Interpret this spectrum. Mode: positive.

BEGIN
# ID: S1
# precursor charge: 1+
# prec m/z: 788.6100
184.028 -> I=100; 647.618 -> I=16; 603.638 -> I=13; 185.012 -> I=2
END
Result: Best ion formula, uncertain: C44H87NO8P+. A better scan would help confirm this. Eluted at 56.7 min.

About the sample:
Organism: Homo sapiens
Acquired on: LTQ Orbitrap Velos
Preparation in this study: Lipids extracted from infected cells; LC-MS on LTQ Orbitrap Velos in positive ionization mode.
Strain: 2B4
Treatment: icSARS-CoV delta ORF6 mutant infection
Time: 0 h post-infection
Dose: MOI 5
Material: cells
Method: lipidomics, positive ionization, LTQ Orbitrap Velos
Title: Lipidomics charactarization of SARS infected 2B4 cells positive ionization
Keywords: proteomics
